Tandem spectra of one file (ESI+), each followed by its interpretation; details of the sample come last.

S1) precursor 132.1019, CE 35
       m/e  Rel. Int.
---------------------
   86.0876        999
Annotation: Ion formula C6H14NO2+; adduct and structure open. A better scan would help confirm this. Much of the strong signal is not assigned to this ion. RT 12.4 min.

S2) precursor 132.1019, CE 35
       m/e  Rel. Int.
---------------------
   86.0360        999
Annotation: Ion formula C6H14NO2+; adduct and structure open. A better scan would help confirm this. Confidence 0.97. RT 12.4 min.

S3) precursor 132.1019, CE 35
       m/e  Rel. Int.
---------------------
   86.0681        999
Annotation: Ion formula probably C6H14NO2+. Much of the strong signal is not assigned to this ion. RT 12.4 min.

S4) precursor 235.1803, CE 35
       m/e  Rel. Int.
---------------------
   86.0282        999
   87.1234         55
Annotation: Ion formula probably C14H23N2O+. Much of the strong signal is not assigned to this ion. RT 12.4 min.

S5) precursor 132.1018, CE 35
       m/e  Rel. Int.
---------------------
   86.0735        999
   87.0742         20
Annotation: Ion formula C6H14NO2+; adduct and structure open. A better scan would help confirm this. Confidence 0.97. RT 12.5 min.

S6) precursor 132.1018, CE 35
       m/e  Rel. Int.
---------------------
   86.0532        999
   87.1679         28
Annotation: Ion formula C6H14NO2+; adduct and structure open. A better scan would help confirm this. Much of the strong signal is not assigned to this ion. RT 12.5 min.

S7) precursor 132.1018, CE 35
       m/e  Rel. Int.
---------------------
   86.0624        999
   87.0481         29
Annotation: Ion formula probably C6H14NO2+. Much of the strong signal is not assigned to this ion. RT 12.5 min.

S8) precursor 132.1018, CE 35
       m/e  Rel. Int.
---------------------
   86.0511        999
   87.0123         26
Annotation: Ion formula C6H14NO2+; adduct and structure open. A better scan would help confirm this. Much of the strong signal is not assigned to this ion. RT 12.5 min.

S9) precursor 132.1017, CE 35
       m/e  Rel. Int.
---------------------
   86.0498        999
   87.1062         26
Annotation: Ion formula C6H14NO2+; adduct and structure open. A better scan would help confirm this. Much of the strong signal is not assigned to this ion. RT 12.6 min.

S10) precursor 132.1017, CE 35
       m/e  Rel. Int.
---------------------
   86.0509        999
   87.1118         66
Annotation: Ion formula probably C6H14NO2+. Much of the strong signal is not assigned to this ion. RT 12.6 min.

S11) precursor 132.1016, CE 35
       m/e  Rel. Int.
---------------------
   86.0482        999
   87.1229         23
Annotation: Ion formula C6H14NO2+; adduct and structure open. A better scan would help confirm this. Much of the strong signal is not assigned to this ion. RT 12.6 min.

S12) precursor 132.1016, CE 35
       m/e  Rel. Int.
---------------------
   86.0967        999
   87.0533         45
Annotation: Ion formula C6H14NO2+; adduct and structure open. Confidence 0.99. RT 12.6 min.
Fragment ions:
- 86.0967 C5H12N+ (loss of CH2O2)

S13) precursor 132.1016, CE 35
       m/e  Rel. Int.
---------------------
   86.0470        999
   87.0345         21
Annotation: Ion formula C6H14NO2+; adduct and structure open. A better scan would help confirm this. Much of the strong signal is not assigned to this ion. RT 12.6 min.

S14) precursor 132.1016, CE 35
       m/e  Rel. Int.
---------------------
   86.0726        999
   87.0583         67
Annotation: Ion formula C6H14NO2+; adduct and structure open. Confidence 0.99. RT 12.6 min.

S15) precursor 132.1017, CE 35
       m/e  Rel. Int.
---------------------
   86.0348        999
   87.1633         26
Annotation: Ion formula C6H14NO2+; adduct and structure open. A better scan would help confirm this. Confidence 0.97. RT 12.6 min.

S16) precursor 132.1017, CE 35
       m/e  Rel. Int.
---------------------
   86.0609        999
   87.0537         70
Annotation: Ion formula C6H14NO2+; adduct and structure open. Confidence 0.98. RT 12.6 min.
Fragment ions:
- 86.0609 C4H8NO+ (loss of C2H6O)

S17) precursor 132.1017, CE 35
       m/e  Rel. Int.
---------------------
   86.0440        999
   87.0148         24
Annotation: Ion formula probably C6H14NO2+. Much of the strong signal is not assigned to this ion. RT 12.6 min.

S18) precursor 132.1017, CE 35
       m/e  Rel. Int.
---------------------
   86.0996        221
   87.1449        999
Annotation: Ion formula C6H14NO2+; adduct and structure open. A better scan would help confirm this. Much of the strong signal is not assigned to this ion. RT 12.7 min.

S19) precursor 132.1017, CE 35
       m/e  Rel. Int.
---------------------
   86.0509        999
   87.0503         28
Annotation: Ion formula C6H14NO2+; adduct and structure open. A better scan would help confirm this. Much of the strong signal is not assigned to this ion. RT 12.7 min.

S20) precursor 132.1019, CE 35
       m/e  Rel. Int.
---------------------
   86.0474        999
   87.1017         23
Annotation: Ion formula C6H14NO2+; adduct and structure open. A better scan would help confirm this. Much of the strong signal is not assigned to this ion. RT 12.7 min.

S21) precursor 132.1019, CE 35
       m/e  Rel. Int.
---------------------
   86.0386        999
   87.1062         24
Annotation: Ion formula C6H14NO2+; adduct and structure open. A better scan would help confirm this. Much of the strong signal is not assigned to this ion. RT 12.7 min.

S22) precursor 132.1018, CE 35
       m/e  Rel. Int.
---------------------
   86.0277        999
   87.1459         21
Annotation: Ion formula probably C6H14NO2+. A better scan would help confirm this. Much of the strong signal is not assigned to this ion. RT 12.7 min.

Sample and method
Species named by the depositors: Cucurbita maxima
MS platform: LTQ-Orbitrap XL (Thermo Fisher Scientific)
Sample: organism: Cucurbita maxima; isolate: KDRI2022_SE67_CM0001; tissue: fruit; treatment: raw
Title: LC-MS analysis of boiled squash
